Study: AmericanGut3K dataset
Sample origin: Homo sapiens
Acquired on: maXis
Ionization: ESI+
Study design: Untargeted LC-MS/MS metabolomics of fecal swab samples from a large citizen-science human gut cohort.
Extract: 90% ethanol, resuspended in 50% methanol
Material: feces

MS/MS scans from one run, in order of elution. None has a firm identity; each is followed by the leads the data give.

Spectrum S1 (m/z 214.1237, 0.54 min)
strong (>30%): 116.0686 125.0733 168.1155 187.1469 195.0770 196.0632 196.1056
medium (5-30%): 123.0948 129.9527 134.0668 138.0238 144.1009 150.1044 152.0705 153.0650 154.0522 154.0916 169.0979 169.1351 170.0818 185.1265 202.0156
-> Formula: undetermined. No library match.

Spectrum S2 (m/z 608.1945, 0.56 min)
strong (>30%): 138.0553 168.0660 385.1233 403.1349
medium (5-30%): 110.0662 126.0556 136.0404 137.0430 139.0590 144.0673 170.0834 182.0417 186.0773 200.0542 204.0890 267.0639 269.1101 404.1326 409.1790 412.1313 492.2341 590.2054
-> Small ions: 168.0660 C8H10NO3+, 138.0553 C7H8NO2+, 126.0556 C6H8NO2+. Formula: undetermined. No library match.

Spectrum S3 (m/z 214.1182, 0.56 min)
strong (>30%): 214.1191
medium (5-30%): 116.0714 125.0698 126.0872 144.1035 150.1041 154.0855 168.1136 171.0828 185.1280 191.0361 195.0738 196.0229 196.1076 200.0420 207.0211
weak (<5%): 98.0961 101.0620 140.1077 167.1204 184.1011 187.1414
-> Likely formula C9H15N3O3 ([M+H]+, ion C9H16N3O3+).

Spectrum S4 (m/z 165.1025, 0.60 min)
strong (>30%): 120.0808 [C8H10N+ (loss of CH3NO)] 165.1024 [C9H13N2O+ (precursor)]
medium (5-30%): 84.9594 106.0671 116.9665 124.0630 137.0570 146.0597 147.0686 149.0592 150.0138 154.0379
weak (<5%): 81.0322 97.9917 105.0415 120.0322 123.0561 [C6H7N2O+ (loss of C3H6)] 123.0939 125.9865 127.0868 [C6H11N2O+ (loss of C3H2)] 136.0707 149.0802
-> Likely formula C9H12N2O ([M+H]+, ion C9H13N2O+).
Candidates for C9H12N2O [M+H]+, with the chance of each: NC(=O)C(N)Cc1ccccc1, p=36%; none of these, p=64%

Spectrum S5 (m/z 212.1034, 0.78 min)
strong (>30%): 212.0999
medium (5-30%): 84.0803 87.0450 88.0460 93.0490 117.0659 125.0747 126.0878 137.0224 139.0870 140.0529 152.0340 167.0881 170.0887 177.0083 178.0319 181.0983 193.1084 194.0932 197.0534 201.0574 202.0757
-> Precursor loses H2O to 194.0932. Small ions: 139.0870 C7H11N2O+, 117.0659 C4H9N2O2+, 84.0803 C5H10N+. Often a marker: 84.0803 (lysine or pipecolate immonium); isomers are possible. Formula: undetermined. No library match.

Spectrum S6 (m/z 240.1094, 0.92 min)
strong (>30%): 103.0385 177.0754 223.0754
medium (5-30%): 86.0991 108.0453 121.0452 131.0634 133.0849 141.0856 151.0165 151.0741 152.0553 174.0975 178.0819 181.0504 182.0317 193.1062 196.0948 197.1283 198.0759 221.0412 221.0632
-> Small ions: 103.0385 C4H7O3+. Formula: undetermined. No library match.

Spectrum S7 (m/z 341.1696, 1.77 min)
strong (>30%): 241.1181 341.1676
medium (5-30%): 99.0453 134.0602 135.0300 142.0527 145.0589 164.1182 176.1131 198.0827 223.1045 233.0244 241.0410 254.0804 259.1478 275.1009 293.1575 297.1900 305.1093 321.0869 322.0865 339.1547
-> Small ions: 164.1182 C9H14N3+. Formula: undetermined. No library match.

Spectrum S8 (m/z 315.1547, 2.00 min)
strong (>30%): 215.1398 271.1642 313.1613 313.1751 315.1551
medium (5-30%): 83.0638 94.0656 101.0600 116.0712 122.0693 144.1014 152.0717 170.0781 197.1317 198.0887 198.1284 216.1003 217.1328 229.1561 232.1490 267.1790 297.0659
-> Precursor loses CO2 to 271.1642. Small ions: 116.0712 C5H10NO2+, 101.0600 C5H9O2+, 94.0656 C6H8N+. Formula: undetermined. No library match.
